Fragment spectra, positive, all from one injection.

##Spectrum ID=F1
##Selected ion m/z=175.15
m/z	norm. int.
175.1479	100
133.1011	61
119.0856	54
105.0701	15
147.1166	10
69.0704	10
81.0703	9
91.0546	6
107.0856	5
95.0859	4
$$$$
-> By mass alone: 133.1011 C10H13+, 119.0856 C9H11+, 107.0856 C8H11+, 105.0701 C8H9+, 95.0859 C7H11+, 91.0546 C7H7+, 81.0703 C6H9+, 69.0704 C5H9+. RT 179 s.

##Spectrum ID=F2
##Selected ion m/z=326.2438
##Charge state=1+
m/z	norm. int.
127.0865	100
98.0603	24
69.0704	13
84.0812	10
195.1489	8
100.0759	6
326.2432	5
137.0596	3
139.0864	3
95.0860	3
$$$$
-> By mass alone: 127.0865 C6H11N2O+, 100.0759 C5H10NO+, 98.0603 C5H8NO+, 84.0812 C5H10N+, 69.0704 C5H9+. RT 180 s.

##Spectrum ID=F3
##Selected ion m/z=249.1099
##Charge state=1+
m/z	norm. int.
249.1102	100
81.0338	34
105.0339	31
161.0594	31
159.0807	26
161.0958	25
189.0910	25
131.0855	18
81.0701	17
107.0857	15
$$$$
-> By mass alone: 107.0857 C8H11+, 81.0701 C6H9+, 81.0338 C5H5O+. RT 181 s.

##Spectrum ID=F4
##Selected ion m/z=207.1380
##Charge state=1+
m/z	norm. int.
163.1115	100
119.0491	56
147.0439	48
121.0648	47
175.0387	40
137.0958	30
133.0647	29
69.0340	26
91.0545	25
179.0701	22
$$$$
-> By mass alone: 121.0648 C8H9O+, 91.0545 C7H7+, 69.0340 C4H5O+. Commonly read as 91.0545 (benzyl or tropylium), though other structures fit. RT 181 s.

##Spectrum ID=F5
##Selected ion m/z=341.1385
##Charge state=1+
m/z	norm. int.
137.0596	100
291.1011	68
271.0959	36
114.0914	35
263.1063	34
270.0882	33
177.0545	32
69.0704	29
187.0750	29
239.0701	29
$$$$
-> By mass alone: 114.0914 C6H12NO+, 69.0704 C5H9+. RT 181 s.

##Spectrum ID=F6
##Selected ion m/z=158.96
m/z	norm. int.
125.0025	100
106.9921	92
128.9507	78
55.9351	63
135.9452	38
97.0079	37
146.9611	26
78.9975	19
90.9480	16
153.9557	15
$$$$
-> Likely inorganic or metal-containing ion. Confidence 0.80. RT 182 s.

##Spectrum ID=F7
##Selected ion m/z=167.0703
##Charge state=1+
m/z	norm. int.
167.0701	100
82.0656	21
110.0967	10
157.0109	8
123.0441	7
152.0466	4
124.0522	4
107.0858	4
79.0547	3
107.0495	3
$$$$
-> By mass alone: 123.0441 C7H7O2+, 107.0858 C8H11+, 107.0495 C7H7O+, 79.0547 C6H7+. RT 182 s.

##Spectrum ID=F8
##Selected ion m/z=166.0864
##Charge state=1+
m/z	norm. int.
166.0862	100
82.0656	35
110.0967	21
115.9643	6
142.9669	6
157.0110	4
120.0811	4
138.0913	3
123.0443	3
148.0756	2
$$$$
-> By mass alone: 138.0913 C8H12NO+, 123.0443 C7H7O2+, 120.0811 C8H10N+, 110.0967 C7H12N+, 82.0656 C5H8N+. RT 183 s.

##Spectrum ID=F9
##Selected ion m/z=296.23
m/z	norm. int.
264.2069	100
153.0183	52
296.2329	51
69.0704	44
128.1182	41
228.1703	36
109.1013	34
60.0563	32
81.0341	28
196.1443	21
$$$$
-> By mass alone: 128.1182 C6H14N3+, 81.0341 C5H5O+, 69.0704 C5H9+. RT 183 s.

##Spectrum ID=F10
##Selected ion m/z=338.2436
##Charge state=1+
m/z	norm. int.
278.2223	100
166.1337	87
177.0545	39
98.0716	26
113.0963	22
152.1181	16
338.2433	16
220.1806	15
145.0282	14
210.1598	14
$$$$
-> By mass alone: 166.1337 C9H16N3+, 152.1181 C8H14N3+, 113.0963 C7H13O+, 98.0716 C4H8N3+. RT 184 s.

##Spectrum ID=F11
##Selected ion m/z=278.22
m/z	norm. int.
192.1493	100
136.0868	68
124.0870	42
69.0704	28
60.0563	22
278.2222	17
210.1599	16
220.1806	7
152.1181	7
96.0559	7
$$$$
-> By mass alone: 69.0704 C5H9+. RT 184 s.

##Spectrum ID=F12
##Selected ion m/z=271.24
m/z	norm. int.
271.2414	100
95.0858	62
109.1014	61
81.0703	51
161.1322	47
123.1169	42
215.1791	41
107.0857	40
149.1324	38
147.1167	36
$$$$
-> By mass alone: 161.1322 C12H17+, 149.1324 C11H17+, 147.1167 C11H15+, 123.1169 C9H15+, 109.1014 C8H13+, 107.0857 C8H11+, 95.0858 C7H11+, 81.0703 C6H9+. RT 190 s.

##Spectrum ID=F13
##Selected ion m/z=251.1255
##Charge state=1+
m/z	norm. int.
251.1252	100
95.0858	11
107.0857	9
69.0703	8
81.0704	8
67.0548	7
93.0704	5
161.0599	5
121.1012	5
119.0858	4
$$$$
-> By mass alone: 121.1012 C9H13+, 107.0857 C8H11+, 95.0858 C7H11+, 93.0704 C7H9+, 81.0704 C6H9+, 69.0703 C5H9+, 67.0548 C5H7+. RT 190 s.

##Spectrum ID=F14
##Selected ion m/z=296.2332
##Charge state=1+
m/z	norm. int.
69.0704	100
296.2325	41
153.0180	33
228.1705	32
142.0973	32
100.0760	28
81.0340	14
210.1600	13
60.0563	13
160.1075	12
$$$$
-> By mass alone: 142.0973 C6H12N3O+, 100.0760 C5H10NO+, 81.0340 C5H5O+, 69.0704 C5H9+. RT 190 s.

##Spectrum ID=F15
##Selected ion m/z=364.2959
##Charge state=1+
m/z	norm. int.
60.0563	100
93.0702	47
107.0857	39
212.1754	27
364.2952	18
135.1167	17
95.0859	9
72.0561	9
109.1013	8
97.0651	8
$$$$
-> By mass alone: 135.1167 C10H15+, 109.1013 C8H13+, 107.0857 C8H11+, 97.0651 C6H9O+, 95.0859 C7H11+, 93.0702 C7H9+, 72.0561 C2H6N3+. RT 191 s.

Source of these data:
Species: Euphorbiaceae
Acquired on: Q-Exactive Plus
Preparation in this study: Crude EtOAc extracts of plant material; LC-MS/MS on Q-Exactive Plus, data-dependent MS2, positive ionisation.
Extract: ethyl acetate
Method: Q-Exactive Plus, ddMS2, positive mode
Material: plant crude extract
Setting: New Caledonia
Dataset: New Caledonian Euphorbiaceae part2
Repository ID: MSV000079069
